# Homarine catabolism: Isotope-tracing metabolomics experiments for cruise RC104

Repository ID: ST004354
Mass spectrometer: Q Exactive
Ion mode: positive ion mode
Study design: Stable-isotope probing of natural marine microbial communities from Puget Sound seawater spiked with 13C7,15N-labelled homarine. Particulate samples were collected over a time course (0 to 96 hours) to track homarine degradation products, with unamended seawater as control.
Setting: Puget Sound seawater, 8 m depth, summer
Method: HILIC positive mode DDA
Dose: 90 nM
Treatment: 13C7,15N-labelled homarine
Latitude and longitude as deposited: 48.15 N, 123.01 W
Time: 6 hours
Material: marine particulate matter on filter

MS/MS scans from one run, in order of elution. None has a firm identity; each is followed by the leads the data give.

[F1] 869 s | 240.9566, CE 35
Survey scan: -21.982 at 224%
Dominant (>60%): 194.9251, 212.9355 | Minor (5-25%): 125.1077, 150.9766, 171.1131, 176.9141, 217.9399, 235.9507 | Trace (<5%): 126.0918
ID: Likely inorganic or metal-containing ion. Confidence 0.80.

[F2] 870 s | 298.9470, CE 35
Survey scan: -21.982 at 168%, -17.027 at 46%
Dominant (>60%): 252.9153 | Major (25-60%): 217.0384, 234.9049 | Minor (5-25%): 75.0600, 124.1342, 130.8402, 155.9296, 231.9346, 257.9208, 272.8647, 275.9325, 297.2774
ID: Likely inorganic or metal-containing ion. Confidence 0.80.

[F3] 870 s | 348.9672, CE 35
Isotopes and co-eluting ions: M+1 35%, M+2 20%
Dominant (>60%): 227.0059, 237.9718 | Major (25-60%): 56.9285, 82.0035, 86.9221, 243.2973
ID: Likely inorganic or metal-containing ion. A better scan would help confirm this. Confidence 0.78.

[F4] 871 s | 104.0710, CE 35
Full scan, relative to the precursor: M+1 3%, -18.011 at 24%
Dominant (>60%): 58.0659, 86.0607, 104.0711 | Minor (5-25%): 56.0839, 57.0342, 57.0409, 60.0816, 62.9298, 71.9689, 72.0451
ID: [M+H]+ of C4H9NO2, probably 3-aminoisobutanoic acid, CC(CN)C(=O)O. Confidence 0.76.
Annotated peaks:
m/z 57.0342 C3H5O+ loss of CH5NO
m/z 58.0659 C3H8N+ loss of CH2O2
m/z 60.0816 C3H10N+ loss of CO2
m/z 72.0451 C3H6NO+ loss of CH4O
m/z 86.0607 C4H8NO+ loss of H2O
m/z 104.0711 C4H10NO2+ (precursor)
Possible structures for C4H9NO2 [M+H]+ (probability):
3-aminoisobutanoic acid, CC(CN)C(=O)O (0.76)
something else (0.24)

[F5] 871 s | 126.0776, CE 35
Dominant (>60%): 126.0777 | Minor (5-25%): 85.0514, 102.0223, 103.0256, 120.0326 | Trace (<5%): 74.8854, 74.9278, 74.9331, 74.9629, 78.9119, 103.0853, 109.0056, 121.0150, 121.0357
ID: Tentative composition C4H8N5+. The spectrum may be mixed.

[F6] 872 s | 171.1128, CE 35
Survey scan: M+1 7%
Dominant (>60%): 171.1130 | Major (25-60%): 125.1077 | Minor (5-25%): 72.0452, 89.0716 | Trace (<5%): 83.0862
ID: Likely formula C8H14N2O2 ([M+H]+, ion C8H15N2O2+). Class: Carboxylic acids and derivatives. Confidence 0.84.
Annotated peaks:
m/z 72.0452 C3H6NO+ loss of C5H9NO
m/z 83.0862 C6H11+ loss of C2H4N2O2
m/z 89.0716 C3H9N2O+ loss of C5H6O
m/z 125.1077 C7H13N2+ loss of CH2O2
m/z 171.1130 C8H15N2O2+ (precursor)

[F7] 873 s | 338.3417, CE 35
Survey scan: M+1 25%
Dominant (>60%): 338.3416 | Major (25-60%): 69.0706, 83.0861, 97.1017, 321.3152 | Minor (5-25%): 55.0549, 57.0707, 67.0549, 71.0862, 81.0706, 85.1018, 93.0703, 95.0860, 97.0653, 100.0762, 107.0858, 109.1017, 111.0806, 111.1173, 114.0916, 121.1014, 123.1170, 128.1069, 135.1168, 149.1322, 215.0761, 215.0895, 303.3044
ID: Likely formula C22H43NO ([M+H]+, ion C22H44NO+). Class: Fatty Acyls. Confidence 0.93.
Annotated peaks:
m/z 55.0549 C4H7+
m/z 57.0707 C4H9+
m/z 67.0549 C5H7+
m/z 69.0706 C5H9+
m/z 71.0862 C5H11+
m/z 81.0706 C6H9+
m/z 83.0861 C6H11+
m/z 85.1018 C6H13+
m/z 93.0703 C7H9+
m/z 95.0860 C7H11+
m/z 97.0653 C6H9O+
m/z 97.1017 C7H13+
m/z 100.0762 C5H10NO+
m/z 107.0858 C8H11+
m/z 109.1017 C8H13+
m/z 111.0806 C7H11O+
m/z 111.1173 C8H15+
m/z 114.0916 C6H12NO+
m/z 121.1014 C9H13+
m/z 123.1170 C9H15+
m/z 128.1069 C7H14NO+
m/z 135.1168 C10H15+
m/z 149.1322 C11H17+ loss of C11H27NO
m/z 338.3416 C22H44NO+ (precursor)

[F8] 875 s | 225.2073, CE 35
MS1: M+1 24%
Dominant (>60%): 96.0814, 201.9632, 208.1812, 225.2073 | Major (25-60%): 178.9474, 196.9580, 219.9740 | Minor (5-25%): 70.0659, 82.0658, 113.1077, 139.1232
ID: Likely formula C12H24N4 ([M+H]+, ion C12H25N4+). A better scan would help confirm this. Confidence 0.86.
Annotated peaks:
m/z 70.0659 C4H8N+ loss of C8H17N3
m/z 82.0658 C5H8N+ loss of C7H17N3
m/z 96.0814 C6H10N+ loss of C6H15N3
m/z 113.1077 C6H13N2+ loss of C6H12N2
m/z 139.1232 C8H15N2+ loss of C4H10N2
m/z 208.1812 C12H22N3+ loss of NH3
m/z 225.2073 C12H25N4+ (precursor)
Possible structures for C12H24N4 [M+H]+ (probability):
CC1CC2NC(C)NC3NC(C)CC(N1)C23 (0.13)
5,12-dimethyl-1,4,8,11-tetrazacyclotetradeca-4,11-diene, CC1=NCCNCCC(C)=NCCNCC1 (0.09)
CC1CC2NC(C)CC3NC(C)CC(N1)N32 (0.03)
something else (0.75)

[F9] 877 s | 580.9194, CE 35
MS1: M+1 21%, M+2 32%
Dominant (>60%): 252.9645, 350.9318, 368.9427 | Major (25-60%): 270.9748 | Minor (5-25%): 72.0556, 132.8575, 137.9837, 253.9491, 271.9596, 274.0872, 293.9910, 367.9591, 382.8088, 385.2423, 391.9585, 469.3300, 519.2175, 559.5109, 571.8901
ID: Likely inorganic or metal-containing ion. Confidence 0.80.

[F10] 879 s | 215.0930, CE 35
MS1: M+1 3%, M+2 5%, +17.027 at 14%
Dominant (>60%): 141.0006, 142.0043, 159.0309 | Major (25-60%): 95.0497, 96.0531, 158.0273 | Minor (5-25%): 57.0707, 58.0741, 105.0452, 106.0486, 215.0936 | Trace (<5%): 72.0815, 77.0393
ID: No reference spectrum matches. No formula scored well. Losses from the precursor: C4H8 to 159.0309. Fragments with one fitting formula: 105.0452 C6H5N2+, 95.0497 C6H7O+.

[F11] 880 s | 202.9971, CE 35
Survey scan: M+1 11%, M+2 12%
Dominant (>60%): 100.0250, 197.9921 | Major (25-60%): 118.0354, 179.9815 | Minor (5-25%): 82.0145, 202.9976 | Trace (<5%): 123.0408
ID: Probably not a sample metabolite as such: magnesium adduct ion, MgC4H7N2O4S+. Confidence 0.50.

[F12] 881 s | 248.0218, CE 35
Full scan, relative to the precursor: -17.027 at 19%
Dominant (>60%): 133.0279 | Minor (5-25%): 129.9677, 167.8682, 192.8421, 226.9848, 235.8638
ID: Likely inorganic or metal-containing ion. Confidence 0.65.

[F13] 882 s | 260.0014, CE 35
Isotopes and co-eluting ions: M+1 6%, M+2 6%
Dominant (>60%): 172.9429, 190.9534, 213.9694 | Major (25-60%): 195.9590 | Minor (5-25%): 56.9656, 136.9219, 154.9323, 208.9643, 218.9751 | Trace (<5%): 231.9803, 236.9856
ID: Likely inorganic or metal-containing ion. Confidence 0.80.

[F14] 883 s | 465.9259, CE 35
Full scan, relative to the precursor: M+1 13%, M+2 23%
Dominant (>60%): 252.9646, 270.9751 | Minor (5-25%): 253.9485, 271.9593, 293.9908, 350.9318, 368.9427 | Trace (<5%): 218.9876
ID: Likely inorganic or metal-containing ion. Confidence 0.80.

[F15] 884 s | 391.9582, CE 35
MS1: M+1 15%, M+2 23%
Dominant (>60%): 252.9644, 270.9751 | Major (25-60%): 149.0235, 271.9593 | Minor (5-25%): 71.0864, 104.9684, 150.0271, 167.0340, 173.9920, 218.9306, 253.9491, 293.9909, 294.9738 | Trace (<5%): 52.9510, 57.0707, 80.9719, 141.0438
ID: Likely inorganic or metal-containing ion. Confidence 0.80.

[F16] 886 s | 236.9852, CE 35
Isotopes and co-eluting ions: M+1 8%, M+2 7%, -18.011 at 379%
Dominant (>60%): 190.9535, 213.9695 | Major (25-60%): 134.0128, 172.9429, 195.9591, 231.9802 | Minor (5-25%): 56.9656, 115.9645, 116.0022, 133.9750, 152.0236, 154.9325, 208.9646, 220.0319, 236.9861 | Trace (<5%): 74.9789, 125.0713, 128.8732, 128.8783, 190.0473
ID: Likely inorganic or metal-containing ion. Confidence 0.80.

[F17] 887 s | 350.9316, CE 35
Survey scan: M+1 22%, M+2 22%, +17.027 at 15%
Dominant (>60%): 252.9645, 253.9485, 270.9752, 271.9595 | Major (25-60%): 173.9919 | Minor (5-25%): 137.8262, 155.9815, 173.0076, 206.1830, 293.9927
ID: Likely inorganic or metal-containing ion. Confidence 0.80.

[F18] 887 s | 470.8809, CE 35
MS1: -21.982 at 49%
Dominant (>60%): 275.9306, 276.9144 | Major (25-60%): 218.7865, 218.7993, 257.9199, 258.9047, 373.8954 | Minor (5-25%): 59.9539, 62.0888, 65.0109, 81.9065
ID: Likely inorganic or metal-containing ion. Confidence 0.80.

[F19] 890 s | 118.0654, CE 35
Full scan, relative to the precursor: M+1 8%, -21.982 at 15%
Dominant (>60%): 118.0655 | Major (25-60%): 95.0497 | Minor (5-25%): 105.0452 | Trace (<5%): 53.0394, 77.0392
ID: Tentative composition C8H8N+.
